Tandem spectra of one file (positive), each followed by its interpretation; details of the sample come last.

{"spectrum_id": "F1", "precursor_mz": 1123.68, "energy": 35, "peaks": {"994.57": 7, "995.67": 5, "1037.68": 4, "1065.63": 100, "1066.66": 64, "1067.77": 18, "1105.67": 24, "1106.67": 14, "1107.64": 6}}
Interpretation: Ion formula probably C60H92N8NaO11+. This spectrum alone may not be enough to confirm it. Observed at 31.6 min.
Chance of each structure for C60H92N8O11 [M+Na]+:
  Aureobasidin A, CCC(C)C1NC(=O)C2CCCN2C(=O)C(Cc2ccccc2)N(C)C(=O)C(Cc2ccccc2)NC(=O)C(C(C)C)N(C)C(=O)C(C(C)CC)OC(=O)C(C(C)(C)O)N(C)C(=O)C(CC(C)C)NC(=O)C(C(C)C)N(C)C1=O 46%
  something else 54%

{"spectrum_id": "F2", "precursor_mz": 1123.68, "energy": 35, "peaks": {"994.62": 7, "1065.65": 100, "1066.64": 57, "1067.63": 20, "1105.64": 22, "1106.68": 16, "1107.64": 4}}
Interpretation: Ion formula probably C60H92N8NaO11+. This spectrum alone may not be enough to confirm it. Observed at 35.7 min.
Chance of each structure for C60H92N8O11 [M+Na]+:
  Aureobasidin A, CCC(C)C1NC(=O)C2CCCN2C(=O)C(Cc2ccccc2)N(C)C(=O)C(Cc2ccccc2)NC(=O)C(C(C)C)N(C)C(=O)C(C(C)CC)OC(=O)C(C(C)(C)O)N(C)C(=O)C(CC(C)C)NC(=O)C(C(C)C)N(C)C1=O 46%
  something else 54%

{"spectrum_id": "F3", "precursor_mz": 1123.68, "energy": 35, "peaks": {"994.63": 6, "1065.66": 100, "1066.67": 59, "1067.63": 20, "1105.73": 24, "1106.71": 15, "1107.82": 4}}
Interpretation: Ion formula probably C60H92N8NaO11+. This spectrum alone may not be enough to confirm it. Observed at 33.0 min.

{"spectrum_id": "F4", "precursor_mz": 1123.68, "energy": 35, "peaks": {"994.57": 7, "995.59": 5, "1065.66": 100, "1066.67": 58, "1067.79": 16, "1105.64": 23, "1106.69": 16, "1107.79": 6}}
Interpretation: Ion formula probably C60H92N8NaO11+. This spectrum alone may not be enough to confirm it. Observed at 37.9 min.

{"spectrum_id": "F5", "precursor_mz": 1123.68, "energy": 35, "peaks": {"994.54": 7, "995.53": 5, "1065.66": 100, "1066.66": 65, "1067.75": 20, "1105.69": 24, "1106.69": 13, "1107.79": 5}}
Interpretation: Ion formula probably C60H92N8NaO11+. This spectrum alone may not be enough to confirm it. Observed at 40.5 min.

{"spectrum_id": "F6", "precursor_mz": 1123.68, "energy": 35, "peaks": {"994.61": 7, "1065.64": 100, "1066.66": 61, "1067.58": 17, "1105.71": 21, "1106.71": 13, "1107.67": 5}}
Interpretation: Ion formula probably C60H92N8NaO11+. This spectrum alone may not be enough to confirm it. Observed at 37.5 min.

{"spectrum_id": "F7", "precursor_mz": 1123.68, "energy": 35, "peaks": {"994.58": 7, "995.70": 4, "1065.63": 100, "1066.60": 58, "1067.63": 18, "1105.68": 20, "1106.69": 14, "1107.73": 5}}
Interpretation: Ion formula probably C60H92N8NaO11+. This spectrum alone may not be enough to confirm it. Observed at 38.5 min.
Chance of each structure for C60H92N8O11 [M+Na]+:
  Aureobasidin A, CCC(C)C1NC(=O)C2CCCN2C(=O)C(Cc2ccccc2)N(C)C(=O)C(Cc2ccccc2)NC(=O)C(C(C)C)N(C)C(=O)C(C(C)CC)OC(=O)C(C(C)(C)O)N(C)C(=O)C(CC(C)C)NC(=O)C(C(C)C)N(C)C1=O 46%
  something else 54%

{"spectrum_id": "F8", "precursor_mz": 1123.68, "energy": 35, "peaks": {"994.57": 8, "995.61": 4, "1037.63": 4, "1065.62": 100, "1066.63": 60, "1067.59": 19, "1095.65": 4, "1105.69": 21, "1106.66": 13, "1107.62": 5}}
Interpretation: Ion formula probably C60H92N8NaO11+. This spectrum alone may not be enough to confirm it. Observed at 41.2 min.

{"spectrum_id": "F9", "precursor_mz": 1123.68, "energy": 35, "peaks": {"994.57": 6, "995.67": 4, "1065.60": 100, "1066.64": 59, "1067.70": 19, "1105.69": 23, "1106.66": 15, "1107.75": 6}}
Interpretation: Ion formula probably C60H92N8NaO11+. This spectrum alone may not be enough to confirm it. Observed at 39.1 min.

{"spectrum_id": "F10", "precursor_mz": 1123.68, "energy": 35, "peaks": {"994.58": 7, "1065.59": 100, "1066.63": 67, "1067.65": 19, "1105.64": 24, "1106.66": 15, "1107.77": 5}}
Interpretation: Ion formula probably C60H92N8NaO11+. This spectrum alone may not be enough to confirm it. Observed at 33.2 min.

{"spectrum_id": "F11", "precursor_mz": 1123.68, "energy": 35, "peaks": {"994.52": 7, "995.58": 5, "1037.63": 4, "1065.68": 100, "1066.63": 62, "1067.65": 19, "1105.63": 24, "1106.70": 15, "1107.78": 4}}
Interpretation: Ion formula probably C60H92N8NaO11+. This spectrum alone may not be enough to confirm it. Observed at 34.7 min.
Chance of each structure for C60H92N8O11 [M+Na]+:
  Aureobasidin A, CCC(C)C1NC(=O)C2CCCN2C(=O)C(Cc2ccccc2)N(C)C(=O)C(Cc2ccccc2)NC(=O)C(C(C)C)N(C)C(=O)C(C(C)CC)OC(=O)C(C(C)(C)O)N(C)C(=O)C(CC(C)C)NC(=O)C(C(C)C)N(C)C1=O 30%
  something else 70%

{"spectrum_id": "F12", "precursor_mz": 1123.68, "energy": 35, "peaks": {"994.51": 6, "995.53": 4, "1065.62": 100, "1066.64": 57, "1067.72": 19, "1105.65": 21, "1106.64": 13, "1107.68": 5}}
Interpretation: Ion formula probably C60H92N8NaO11+. This spectrum alone may not be enough to confirm it. Observed at 41.5 min.

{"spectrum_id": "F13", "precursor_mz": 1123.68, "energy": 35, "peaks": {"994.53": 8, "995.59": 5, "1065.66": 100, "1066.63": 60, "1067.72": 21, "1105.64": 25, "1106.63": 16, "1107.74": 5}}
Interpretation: Ion formula probably C60H92N8NaO11+. This spectrum alone may not be enough to confirm it. Observed at 35.1 min.
Chance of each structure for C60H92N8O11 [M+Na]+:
  Aureobasidin A, CCC(C)C1NC(=O)C2CCCN2C(=O)C(Cc2ccccc2)N(C)C(=O)C(Cc2ccccc2)NC(=O)C(C(C)C)N(C)C(=O)C(C(C)CC)OC(=O)C(C(C)(C)O)N(C)C(=O)C(CC(C)C)NC(=O)C(C(C)C)N(C)C1=O 40%
  something else 60%

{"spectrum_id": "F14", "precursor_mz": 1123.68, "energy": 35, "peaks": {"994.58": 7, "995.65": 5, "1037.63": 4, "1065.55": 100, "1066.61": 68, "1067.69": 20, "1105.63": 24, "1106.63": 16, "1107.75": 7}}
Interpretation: Ion formula probably C60H92N8NaO11+. This spectrum alone may not be enough to confirm it. Observed at 38.4 min.

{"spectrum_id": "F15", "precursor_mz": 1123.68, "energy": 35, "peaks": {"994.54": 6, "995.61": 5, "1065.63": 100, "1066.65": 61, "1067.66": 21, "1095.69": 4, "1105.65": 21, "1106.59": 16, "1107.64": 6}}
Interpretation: Ion formula probably C60H92N8NaO11+. This spectrum alone may not be enough to confirm it. Observed at 38.2 min.

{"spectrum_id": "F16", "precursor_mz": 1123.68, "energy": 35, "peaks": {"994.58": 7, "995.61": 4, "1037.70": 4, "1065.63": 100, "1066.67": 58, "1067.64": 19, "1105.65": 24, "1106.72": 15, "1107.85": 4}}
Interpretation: Ion formula probably C60H92N8NaO11+. This spectrum alone may not be enough to confirm it. Observed at 36.2 min.
Chance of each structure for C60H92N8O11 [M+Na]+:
  Aureobasidin A, CCC(C)C1NC(=O)C2CCCN2C(=O)C(Cc2ccccc2)N(C)C(=O)C(Cc2ccccc2)NC(=O)C(C(C)C)N(C)C(=O)C(C(C)CC)OC(=O)C(C(C)(C)O)N(C)C(=O)C(CC(C)C)NC(=O)C(C(C)C)N(C)C1=O 46%
  something else 54%

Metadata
Source given for the study: Lotus japonicus
Mass spectrometer: LTQ-FT (Thermo Fisher Scientific)
Sample: ecotype: B-129; organism: Lotus japonicus; tissue: leaf
Project: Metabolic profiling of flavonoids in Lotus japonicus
